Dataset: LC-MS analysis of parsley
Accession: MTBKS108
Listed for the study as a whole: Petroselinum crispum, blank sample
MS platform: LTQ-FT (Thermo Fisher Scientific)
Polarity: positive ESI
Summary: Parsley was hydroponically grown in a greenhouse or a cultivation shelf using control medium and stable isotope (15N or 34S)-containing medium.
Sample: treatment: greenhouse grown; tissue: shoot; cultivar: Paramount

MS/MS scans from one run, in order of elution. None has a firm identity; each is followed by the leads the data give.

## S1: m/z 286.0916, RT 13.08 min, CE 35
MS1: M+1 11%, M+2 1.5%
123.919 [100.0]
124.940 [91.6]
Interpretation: Ion formula C12H16NO7+; adduct and structure open. A better scan would help confirm this. Some main peaks are unassigned, so the spectrum may be mixed.

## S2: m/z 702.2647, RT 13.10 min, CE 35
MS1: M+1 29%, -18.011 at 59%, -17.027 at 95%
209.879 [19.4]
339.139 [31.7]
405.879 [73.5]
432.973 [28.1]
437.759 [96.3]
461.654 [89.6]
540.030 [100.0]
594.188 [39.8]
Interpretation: Tentative composition C24H48NO22+. This ion alone may not settle the call. Some main peaks are unassigned, so the spectrum may be mixed.

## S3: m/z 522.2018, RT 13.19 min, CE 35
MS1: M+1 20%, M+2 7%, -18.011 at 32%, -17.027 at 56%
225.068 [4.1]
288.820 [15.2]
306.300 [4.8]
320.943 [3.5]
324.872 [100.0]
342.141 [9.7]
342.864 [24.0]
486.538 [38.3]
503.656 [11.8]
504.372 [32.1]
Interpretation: Ion formula C18H36NO16+; adduct and structure open. A better scan would help confirm this. Some main peaks are unassigned, so the spectrum may be mixed.

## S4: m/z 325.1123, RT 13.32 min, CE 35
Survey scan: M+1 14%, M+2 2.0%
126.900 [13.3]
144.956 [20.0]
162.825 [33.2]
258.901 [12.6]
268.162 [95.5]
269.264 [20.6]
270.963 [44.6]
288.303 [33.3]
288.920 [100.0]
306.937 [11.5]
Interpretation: Ion formula C12H21O10+; adduct and structure open. This ion alone may not settle the call. Some main peaks are unassigned, so the spectrum may be mixed.

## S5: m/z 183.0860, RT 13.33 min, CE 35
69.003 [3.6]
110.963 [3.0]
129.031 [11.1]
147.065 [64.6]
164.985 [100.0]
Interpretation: Tentative composition C6H15O6+. Some main peaks are unassigned, so the spectrum may be mixed. The spectrum may be mixed.

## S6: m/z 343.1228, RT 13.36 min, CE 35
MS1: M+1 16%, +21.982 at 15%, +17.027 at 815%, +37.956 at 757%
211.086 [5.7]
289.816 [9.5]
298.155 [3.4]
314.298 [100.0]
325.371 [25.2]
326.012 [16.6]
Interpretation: Tentative composition C12H23O11+. A better scan would help confirm this. Some main peaks are unassigned, so the spectrum may be mixed.

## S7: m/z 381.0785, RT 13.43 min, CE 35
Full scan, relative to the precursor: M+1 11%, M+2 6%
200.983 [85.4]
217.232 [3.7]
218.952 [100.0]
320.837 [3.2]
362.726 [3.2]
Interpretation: Likely inorganic or metal-containing ion. Estimated probability 0.65.

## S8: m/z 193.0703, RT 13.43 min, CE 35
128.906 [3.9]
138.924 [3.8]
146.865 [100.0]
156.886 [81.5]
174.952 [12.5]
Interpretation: Tentative composition C7H13O6+. A better scan would help confirm this. Some main peaks are unassigned, so the spectrum may be mixed. The spectrum may be mixed.

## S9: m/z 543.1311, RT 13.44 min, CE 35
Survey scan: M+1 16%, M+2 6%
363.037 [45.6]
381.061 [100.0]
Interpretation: Ion formula C21H28NaO15+; adduct and structure open. A better scan would help confirm this.

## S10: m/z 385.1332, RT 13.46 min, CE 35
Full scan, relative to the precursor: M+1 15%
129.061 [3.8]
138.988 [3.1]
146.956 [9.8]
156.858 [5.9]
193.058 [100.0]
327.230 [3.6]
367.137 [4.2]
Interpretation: Tentative composition C14H25O12+. This ion alone may not settle the call. Some main peaks are unassigned, so the spectrum may be mixed.

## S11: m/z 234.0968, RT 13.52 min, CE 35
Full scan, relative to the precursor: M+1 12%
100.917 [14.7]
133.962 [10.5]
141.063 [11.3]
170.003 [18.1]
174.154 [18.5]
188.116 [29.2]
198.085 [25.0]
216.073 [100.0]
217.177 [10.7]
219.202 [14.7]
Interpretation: Tentative composition C9H16NO6+. This ion alone may not settle the call. Some main peaks are unassigned, so the spectrum may be mixed.

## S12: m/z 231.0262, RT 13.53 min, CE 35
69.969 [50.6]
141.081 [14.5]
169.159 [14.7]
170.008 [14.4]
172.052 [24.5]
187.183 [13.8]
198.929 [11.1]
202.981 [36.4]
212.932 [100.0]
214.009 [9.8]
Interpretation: Tentative composition C7H12KO6+. This ion alone may not settle the call. Some main peaks are unassigned, so the spectrum may be mixed.

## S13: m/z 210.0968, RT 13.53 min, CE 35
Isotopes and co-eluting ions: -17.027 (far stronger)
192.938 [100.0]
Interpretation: Tentative composition C7H16NO6+. This ion alone may not settle the call. Some main peaks are unassigned, so the spectrum may be mixed.

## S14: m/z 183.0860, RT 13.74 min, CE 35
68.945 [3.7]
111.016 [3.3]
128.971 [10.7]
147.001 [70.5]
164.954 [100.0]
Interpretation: Ion formula C6H15O6+; adduct and structure open. A better scan would help confirm this. Some main peaks are unassigned, so the spectrum may be mixed. The spectrum may be mixed.

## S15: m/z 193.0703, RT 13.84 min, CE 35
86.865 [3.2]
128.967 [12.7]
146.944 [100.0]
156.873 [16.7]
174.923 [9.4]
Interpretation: Ion formula C7H13O6+; adduct and structure open. A better scan would help confirm this. Some main peaks are unassigned, so the spectrum may be mixed.

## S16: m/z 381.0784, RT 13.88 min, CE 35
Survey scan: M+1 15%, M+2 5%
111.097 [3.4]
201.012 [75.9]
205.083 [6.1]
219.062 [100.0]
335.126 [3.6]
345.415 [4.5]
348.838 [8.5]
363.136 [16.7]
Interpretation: Tentative composition C15H18NaO10+. A better scan would help confirm this. Estimated probability 0.73.

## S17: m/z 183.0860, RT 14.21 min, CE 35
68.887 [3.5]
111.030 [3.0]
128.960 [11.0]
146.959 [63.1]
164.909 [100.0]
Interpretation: Tentative composition C6H15O6+. Some main peaks are unassigned, so the spectrum may be mixed. The spectrum may be mixed.

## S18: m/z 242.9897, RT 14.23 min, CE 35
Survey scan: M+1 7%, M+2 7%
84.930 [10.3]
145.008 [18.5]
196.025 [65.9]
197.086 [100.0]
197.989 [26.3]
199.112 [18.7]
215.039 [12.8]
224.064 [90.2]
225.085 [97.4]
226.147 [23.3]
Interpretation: Tentative composition C7H8KO7+. This ion alone may not settle the call. Some main peaks are unassigned, so the spectrum may be mixed.

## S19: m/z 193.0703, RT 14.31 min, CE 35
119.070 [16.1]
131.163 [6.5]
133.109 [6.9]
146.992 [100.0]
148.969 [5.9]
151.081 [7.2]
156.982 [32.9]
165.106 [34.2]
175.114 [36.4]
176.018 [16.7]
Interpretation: Tentative composition C7H13O6+. A better scan would help confirm this. Some main peaks are unassigned, so the spectrum may be mixed.

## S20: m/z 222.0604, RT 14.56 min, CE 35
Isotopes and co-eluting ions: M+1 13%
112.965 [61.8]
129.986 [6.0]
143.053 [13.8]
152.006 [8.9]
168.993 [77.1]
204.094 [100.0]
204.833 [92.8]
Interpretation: Tentative composition C7H12NO7+. A better scan would help confirm this. Some main peaks are unassigned, so the spectrum may be mixed.

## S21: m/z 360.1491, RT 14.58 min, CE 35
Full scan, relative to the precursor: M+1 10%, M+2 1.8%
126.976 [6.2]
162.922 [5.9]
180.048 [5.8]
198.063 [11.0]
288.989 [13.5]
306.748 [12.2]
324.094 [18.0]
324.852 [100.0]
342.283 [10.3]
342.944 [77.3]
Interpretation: Tentative composition C12H26NO11+. A better scan would help confirm this. Some main peaks are unassigned, so the spectrum may be mixed.

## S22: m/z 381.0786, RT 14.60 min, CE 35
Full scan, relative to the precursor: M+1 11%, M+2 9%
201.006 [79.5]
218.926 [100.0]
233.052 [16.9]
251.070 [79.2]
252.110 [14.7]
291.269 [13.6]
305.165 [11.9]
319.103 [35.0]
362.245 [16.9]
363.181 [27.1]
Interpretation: Tentative composition C12H22KO11+. This ion alone may not settle the call. Some main peaks are unassigned, so the spectrum may be mixed.

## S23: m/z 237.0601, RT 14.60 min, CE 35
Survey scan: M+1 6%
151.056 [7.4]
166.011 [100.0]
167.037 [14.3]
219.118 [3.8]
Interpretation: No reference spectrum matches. Ranked ion formulas (unconfirmed): C9H12ClF2N2O+ 0.72; C8H13O8+ 0.27. Top candidate: [M+H]+ of C9H11ClF2N2O.

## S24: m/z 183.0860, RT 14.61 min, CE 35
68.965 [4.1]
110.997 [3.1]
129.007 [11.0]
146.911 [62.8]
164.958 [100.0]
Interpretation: Ion formula C6H15O6+; adduct and structure open. A better scan would help confirm this. Some main peaks are unassigned, so the spectrum may be mixed. The spectrum may be mixed.

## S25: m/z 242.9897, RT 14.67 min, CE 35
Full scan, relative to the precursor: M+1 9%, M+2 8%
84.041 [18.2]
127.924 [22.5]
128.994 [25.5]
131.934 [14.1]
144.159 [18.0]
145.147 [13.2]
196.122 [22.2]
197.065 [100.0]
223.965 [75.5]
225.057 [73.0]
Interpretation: Tentative composition C7H8KO7+. This ion alone may not settle the call. Some main peaks are unassigned, so the spectrum may be mixed.

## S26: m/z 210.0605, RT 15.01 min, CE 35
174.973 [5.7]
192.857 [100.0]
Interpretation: Ion formula C6H12NO7+; adduct and structure open. A better scan would help confirm this. Some main peaks are unassigned, so the spectrum may be mixed.

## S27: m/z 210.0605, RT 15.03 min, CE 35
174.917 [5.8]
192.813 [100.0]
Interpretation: Ion formula C6H12NO7+; adduct and structure open. A better scan would help confirm this. Some main peaks are unassigned, so the spectrum may be mixed.

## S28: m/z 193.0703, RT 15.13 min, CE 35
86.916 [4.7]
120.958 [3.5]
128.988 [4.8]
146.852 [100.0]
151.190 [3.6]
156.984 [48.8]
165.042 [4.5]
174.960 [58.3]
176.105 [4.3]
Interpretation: Tentative composition C7H13O6+. A better scan would help confirm this. Some main peaks are unassigned, so the spectrum may be mixed. The spectrum may be mixed.

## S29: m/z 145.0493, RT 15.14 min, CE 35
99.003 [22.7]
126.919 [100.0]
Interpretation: Ion formula C6H9O4+; adduct and structure open. A better scan would help confirm this. Some main peaks are unassigned, so the spectrum may be mixed.

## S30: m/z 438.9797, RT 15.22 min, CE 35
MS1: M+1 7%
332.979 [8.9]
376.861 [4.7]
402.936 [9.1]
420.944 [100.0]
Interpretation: Likely inorganic or metal-containing ion. A better scan would help confirm this. Estimated probability 0.78.

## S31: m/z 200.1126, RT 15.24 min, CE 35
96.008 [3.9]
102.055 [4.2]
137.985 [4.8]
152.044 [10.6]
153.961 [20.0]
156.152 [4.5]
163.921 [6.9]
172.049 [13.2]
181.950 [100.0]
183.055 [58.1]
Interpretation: Tentative composition C6H18NO6+. This ion alone may not settle the call. Some main peaks are unassigned, so the spectrum may be mixed. The spectrum may be mixed.

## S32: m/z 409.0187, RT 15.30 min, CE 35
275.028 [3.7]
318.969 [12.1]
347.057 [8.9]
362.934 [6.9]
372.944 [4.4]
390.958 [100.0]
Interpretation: Likely inorganic or metal-containing ion. A better scan would help confirm this. Estimated probability 0.78. The spectrum may be mixed.

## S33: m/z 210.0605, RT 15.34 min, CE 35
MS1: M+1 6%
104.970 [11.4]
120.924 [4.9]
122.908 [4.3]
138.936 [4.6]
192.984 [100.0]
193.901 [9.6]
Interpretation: Ion formula C6H12NO7+; adduct and structure open. A better scan would help confirm this. Some main peaks are unassigned, so the spectrum may be mixed.

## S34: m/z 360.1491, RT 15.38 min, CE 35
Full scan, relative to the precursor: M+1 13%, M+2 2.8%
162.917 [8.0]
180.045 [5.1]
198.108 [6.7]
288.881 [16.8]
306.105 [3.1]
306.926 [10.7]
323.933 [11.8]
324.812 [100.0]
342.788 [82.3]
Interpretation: Ion formula C12H26NO11+; adduct and structure open. A better scan would help confirm this. Some main peaks are unassigned, so the spectrum may be mixed.
